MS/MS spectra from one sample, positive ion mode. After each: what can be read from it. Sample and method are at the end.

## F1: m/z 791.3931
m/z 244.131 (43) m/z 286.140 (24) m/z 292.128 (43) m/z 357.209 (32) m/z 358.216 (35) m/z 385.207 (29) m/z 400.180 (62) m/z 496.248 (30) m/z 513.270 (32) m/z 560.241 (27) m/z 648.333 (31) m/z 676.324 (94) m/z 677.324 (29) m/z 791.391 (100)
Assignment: No confident formula. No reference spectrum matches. Observed at 3.3 min.

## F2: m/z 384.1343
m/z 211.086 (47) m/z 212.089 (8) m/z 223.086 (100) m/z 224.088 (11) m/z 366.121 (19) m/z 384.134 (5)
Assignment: Candidate ion formulas, none certain: C19H24NNaO4P+, score 0.09. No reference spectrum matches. Observed at 3.9 min.

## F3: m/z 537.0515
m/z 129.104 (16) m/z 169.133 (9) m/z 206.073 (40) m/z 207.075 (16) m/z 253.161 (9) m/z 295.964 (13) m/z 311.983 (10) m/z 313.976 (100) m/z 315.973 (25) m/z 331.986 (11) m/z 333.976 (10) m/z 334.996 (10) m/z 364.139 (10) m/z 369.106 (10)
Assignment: Fragments with one fitting formula: 129.104 C6H13N2O+. No confident formula. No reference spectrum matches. Observed at 4.4 min.

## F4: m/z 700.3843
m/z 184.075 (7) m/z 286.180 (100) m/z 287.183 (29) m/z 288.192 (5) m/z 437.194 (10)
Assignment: No confident formula. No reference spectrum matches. Observed at 6.1 min.

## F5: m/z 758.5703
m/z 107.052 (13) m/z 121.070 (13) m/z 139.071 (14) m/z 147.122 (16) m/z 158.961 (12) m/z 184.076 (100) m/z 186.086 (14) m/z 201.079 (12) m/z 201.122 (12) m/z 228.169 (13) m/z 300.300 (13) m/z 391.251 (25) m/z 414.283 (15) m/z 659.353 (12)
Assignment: Ion formula probably C42H81NO8P+. Observed at 6.7 min.

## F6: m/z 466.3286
m/z 84.083 (10) m/z 155.013 (10) m/z 155.057 (10) m/z 169.071 (10) m/z 223.144 (10) m/z 243.141 (8) m/z 294.314 (100)(C20H40N+) m/z 295.318 (14) m/z 312.328 (16)(C20H42NO+) m/z 314.336 (8) m/z 380.392 (9) m/z 391.294 (9) m/z 407.289 (9)(C21H44O5P+) m/z 466.335 (10)
Assignment: Likely the lipid LPE O-18:1 (C23H48NO6P, [M+H]+). Observed at 7.6 min.

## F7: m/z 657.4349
m/z 157.176 (17) m/z 163.111 (21)(C11H15O+) m/z 219.174 (40)(C15H23O+) m/z 259.169 (93)(C17H23O2+) m/z 260.174 (32) m/z 267.121 (100)(C14H19O5+) m/z 289.002 (23) m/z 320.997 (46) m/z 323.183 (90)(C18H27O5+) m/z 325.201 (24)(C18H29O5+) m/z 333.983 (58) m/z 379.283 (23)(C23H39O4+) m/z 415.168 (21) m/z 433.178 (22)
Assignment: Ion formula probably C39H61O8+. This scan alone may not settle the call. Observed at 8.5 min.
Structure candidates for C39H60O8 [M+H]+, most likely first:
- 0.24 CC(C)(C)c1cc(CCC(=O)OCC(CO)(CO)COC(=O)CCc2cc(C(C)(C)C)c(O)c(C(C)(C)C)c2)cc(C(C)(C)C)c1O
- 0.08 CC(C)(C)c1cc(CCC(=O)OCC(C)(COC(=O)CCc2cc(C(C)(C)C)c(O)c(C(C)(C)C)c2)C(O)O)cc(C(C)(C)C)c1O
- 0.68 other

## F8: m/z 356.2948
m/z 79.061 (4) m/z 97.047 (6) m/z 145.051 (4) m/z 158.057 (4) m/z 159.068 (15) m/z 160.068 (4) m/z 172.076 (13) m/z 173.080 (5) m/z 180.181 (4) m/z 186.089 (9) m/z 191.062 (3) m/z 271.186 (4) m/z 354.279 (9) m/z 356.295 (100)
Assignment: Ion formula probably C24H38NO+. This scan alone may not settle the call. Observed at 8.7 min.

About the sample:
Species named by the depositors: Homo sapiens
Instrument: maXis
Preparation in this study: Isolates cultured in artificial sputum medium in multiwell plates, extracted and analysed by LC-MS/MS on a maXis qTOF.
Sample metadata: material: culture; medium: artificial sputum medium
Project: CF Strains ASM Media
Tags: Cystic Fibrosis, isolates, pathogen
Accession: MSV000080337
